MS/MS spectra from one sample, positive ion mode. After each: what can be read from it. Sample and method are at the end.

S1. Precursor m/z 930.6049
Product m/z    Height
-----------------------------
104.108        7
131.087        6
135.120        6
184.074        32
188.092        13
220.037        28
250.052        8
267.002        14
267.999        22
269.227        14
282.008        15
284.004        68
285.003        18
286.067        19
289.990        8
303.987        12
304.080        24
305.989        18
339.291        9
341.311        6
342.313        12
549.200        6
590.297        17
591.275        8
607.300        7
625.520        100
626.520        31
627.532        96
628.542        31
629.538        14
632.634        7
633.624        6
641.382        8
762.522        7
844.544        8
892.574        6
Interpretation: C49H89NO13P+; most likely C49H88NO13P as [M+H]+. No structure assigned. Class: Glycerophospholipids. Retention 9.8 min.
Peak formulas, by exact mass: 184.074: C12H10NO+; 188.092: C8H14NO4+; 267.999: C10H7NO6P+; 269.227: C20H29+; 284.004: C10H6NO9+; 286.067: C8H17NO8P+; 289.990: C5H9NO11P+; 304.080: C15H14NO6+; 342.313: C24H40N+; 625.520: C41H69O4+; 627.532: C41H71O4+; 628.542: C37H75NO4P+; 632.634: C42H82NO2+; 641.382: C34H58O9P+; 844.544: C48H79NO9P+ (CH10O4 lost)

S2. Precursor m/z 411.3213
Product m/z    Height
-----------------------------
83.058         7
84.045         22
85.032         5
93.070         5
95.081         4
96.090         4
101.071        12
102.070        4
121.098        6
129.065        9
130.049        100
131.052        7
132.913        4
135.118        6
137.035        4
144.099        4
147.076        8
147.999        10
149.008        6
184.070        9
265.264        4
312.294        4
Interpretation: C23H43N2O4+; most likely C23H42N2O4 as [M+H]+. No structure assigned. Class: Carboxylic acids and derivatives. A better scan would help confirm this. Retention 7.3 min.
Peak formulas, by exact mass: 93.070: C7H9+; 101.071: C4H9N2O+; 129.065: C5H9N2O2+; 130.049: C5H8NO3+; 147.076: C5H11N2O3+; 265.264: C17H33N2+

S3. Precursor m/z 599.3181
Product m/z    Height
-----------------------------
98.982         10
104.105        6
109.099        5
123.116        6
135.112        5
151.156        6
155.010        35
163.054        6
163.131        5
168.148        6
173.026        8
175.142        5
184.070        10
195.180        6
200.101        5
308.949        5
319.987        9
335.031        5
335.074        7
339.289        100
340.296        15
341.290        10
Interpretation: Fragments with one fitting formula: 135.112 C5H15N2O2+, 123.116 C9H15+. Retention 6.6 min.

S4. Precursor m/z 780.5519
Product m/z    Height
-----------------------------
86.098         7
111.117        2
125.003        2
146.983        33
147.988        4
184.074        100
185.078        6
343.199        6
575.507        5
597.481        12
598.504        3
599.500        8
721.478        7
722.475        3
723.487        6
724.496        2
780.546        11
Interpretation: Ion formula probably C42H80NNaO8P+. Class: Glycerophospholipids. Retention 8.2 min.
Peak formulas, by exact mass: 146.983: C4H4O4P+; 343.199: C16H33NaO4P+; 721.478: C39H71NaO8P+ (C3H9N lost); 723.487: C39H73NaO8P+ (C3H7N lost); 780.546: C42H80NNaO8P+ precursor

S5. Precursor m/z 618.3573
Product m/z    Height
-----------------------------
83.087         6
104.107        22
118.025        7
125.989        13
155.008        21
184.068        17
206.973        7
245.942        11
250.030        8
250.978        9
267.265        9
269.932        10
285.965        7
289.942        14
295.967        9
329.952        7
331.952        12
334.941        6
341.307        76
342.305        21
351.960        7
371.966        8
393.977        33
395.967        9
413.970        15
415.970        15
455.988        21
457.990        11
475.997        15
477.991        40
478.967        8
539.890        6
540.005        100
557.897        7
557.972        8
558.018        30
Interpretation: Ion formula probably C27H57NO12P+. Much of the strong signal is not assigned to this ion. Retention 7.3 min.

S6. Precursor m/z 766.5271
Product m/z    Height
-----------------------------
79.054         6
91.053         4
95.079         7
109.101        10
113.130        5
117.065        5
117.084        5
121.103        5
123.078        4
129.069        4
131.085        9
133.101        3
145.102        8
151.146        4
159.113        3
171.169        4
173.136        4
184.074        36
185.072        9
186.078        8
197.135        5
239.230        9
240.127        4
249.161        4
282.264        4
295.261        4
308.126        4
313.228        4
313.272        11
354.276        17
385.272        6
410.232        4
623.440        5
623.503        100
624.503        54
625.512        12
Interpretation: Ion formula probably C43H75NO8P+. The selected precursor is its M+2 isotope peak. Retention 8.5 min.

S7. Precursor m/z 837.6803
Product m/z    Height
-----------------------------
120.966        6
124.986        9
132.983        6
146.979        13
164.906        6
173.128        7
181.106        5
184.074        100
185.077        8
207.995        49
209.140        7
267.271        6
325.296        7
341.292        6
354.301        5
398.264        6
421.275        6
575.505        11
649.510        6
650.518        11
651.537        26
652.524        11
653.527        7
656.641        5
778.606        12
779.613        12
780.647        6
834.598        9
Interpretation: Tentatively the lipid SM 44:4;O2 (C49H93N2O6P, [M+H]+). Retention 13.2 min.
Peak formulas, by exact mass: 173.128: C8H17N2O2+; 184.074: C12H10NO+; 398.264: C18H41NO6P+; 651.537: C39H74NO4P+•; 652.524: C38H73N2O4P+•; 653.527: C39H74O5P+; 778.606: C46H85NO6P+ (C3H9N lost); 779.613: C46H86NO6P+•

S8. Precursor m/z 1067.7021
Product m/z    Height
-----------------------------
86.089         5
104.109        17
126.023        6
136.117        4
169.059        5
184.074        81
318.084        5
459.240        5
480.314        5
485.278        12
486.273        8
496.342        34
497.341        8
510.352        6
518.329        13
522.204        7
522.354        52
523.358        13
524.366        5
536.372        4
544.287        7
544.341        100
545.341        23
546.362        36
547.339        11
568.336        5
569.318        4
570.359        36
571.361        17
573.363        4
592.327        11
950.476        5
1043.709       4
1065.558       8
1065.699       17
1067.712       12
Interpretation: Ion formula probably C54H105N2O14P2+. This ion alone may not settle the call. Much of the strong signal is not assigned to this ion. Retention 6.7 min.

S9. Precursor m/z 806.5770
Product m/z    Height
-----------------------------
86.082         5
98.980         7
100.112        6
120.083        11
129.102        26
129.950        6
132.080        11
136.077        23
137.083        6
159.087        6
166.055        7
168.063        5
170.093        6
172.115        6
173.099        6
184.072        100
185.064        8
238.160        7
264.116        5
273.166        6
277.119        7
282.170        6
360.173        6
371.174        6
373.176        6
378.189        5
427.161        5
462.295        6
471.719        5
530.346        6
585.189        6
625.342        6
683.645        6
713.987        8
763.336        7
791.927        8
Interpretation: Fragments with one fitting formula: 132.080 C9H10N+, 129.102 C6H13N2O+, 100.112 C6H14N+. Retention 13.4 min.

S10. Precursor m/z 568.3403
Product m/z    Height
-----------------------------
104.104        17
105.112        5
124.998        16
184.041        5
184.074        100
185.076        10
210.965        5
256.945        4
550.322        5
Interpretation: Ion formula C30H51NO7P+; adduct and structure open. A better scan would help confirm this. Retention 6.9 min.

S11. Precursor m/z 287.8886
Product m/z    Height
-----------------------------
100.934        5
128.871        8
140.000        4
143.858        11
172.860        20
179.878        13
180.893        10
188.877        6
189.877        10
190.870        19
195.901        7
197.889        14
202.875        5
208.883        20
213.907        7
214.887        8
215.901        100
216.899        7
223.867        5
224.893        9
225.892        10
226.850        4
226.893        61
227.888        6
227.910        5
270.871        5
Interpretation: Likely inorganic or metal-containing ion. Retention 13.8 min.

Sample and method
Organism or sample type: Mus musculus
Instrument: maXis
Run details: health: healthy; background: antibiotic treated (ampicillin, vancomycin, neomycin, metronidazole); extract: methanol-water (7:3); material: liver; method: C18 reverse phase, ESI positive, maXis Impact HD; treatment: gavage of phenylalanocholic, leucocholic and tyrosocholic acid mix
Project: Antibiotic Mice All Tissue
